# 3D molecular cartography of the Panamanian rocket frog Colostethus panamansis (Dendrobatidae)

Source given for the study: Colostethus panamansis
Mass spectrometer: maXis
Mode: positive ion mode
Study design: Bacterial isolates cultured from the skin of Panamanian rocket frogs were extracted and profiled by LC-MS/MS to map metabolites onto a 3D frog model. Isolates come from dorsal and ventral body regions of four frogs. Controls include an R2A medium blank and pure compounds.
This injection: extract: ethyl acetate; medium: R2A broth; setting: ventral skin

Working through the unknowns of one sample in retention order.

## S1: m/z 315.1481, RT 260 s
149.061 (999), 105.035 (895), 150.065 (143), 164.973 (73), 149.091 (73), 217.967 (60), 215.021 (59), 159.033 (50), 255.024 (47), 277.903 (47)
Ranked ion formulas (unconfirmed): C13H23N4O3S+ (83% of fragment height). Fragments with one fitting formula: 149.091 C5H13N2O3+.

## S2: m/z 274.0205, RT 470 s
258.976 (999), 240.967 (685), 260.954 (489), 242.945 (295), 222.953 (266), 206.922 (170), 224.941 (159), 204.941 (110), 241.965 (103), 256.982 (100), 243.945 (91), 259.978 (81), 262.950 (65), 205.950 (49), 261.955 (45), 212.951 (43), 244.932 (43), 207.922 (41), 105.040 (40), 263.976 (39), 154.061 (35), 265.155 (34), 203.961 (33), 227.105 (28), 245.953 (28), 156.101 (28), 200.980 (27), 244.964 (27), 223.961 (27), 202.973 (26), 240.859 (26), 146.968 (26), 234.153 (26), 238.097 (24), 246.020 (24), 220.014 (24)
Likely inorganic or metal-containing ion. Estimated probability 0.80.

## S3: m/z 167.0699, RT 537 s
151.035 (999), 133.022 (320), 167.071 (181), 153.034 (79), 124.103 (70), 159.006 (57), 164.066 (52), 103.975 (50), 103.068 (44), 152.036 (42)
Best ion formula, uncertain: C9H11O3+. Some main peaks are unassigned, so the spectrum may be mixed.

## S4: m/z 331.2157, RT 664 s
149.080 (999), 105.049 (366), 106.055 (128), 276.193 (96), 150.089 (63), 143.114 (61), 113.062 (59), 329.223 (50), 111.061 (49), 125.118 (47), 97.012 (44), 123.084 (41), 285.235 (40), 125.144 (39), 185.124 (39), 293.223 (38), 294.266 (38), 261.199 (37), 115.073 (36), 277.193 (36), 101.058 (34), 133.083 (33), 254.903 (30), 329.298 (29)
Ranked ion formulas (unconfirmed): C15H31N4O2S+ (61% of fragment height). Fragments with one fitting formula: 113.062 C6H9O2+.

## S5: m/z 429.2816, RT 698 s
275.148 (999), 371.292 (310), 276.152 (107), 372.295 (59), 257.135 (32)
Ranked ion formulas (unconfirmed): C27H41O2S+ (89% of fragment height).

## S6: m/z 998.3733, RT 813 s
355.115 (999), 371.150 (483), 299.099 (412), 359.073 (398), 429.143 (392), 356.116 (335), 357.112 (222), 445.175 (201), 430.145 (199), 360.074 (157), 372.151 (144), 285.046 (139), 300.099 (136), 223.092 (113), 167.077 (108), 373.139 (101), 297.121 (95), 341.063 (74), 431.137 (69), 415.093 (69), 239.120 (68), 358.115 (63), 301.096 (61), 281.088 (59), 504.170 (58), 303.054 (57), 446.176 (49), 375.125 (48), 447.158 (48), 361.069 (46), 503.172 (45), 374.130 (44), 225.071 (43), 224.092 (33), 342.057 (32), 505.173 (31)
Likely siloxane background ion. A better scan would help confirm this. Estimated probability 0.83.

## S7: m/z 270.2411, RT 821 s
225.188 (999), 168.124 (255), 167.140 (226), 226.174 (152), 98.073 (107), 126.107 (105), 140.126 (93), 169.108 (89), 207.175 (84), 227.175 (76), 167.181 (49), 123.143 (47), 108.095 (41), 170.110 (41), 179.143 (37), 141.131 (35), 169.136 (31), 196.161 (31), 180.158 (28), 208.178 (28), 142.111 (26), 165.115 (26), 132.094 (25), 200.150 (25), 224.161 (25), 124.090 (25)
Best ion formula, uncertain: C16H32NO2+. A better scan would help confirm this. Some main peaks are unassigned, so the spectrum may be mixed.

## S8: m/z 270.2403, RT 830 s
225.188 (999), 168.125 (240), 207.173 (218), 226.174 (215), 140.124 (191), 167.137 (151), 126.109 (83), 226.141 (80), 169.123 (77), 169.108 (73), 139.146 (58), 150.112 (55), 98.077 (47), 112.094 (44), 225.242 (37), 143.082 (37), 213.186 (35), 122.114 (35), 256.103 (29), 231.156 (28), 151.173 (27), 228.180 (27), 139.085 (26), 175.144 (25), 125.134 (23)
Best ion formula, uncertain: C16H32NO2+. A better scan would help confirm this. Some main peaks are unassigned, so the spectrum may be mixed.

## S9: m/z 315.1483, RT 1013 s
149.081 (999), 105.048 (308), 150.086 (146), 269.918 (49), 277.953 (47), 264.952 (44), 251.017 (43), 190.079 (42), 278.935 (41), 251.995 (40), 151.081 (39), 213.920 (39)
Ranked ion formulas (unconfirmed): C13H23N4O3S+ (62% of fragment height).

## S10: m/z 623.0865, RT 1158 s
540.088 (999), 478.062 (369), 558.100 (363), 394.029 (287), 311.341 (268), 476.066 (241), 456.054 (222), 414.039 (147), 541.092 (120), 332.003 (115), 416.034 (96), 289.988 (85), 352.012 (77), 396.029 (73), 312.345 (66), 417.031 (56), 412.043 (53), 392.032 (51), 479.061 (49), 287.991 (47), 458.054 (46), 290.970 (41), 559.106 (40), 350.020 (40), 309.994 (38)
Ranked ion formulas (unconfirmed): C26H23O18+ (90% of fragment height).

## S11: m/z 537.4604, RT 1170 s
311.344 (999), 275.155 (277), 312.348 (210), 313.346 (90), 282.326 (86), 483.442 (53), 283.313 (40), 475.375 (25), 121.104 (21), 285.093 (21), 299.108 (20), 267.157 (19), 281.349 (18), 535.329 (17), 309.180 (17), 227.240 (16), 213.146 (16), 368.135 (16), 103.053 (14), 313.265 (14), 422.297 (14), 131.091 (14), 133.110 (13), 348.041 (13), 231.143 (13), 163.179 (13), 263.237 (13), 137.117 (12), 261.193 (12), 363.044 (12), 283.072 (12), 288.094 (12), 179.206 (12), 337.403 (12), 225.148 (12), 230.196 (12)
Ranked ion formulas (unconfirmed): C32H61N2O4+ (77% of fragment height).

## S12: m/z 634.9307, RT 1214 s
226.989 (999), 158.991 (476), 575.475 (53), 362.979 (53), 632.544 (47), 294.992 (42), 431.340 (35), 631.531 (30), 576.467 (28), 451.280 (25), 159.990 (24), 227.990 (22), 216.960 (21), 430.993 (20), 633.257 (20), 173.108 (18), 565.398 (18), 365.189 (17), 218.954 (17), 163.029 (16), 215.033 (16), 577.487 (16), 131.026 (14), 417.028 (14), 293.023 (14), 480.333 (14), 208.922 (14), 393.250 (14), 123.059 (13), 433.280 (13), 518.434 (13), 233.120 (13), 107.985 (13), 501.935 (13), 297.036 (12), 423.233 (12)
Likely inorganic or metal-containing ion. A better scan would help confirm this. Estimated probability 0.65.
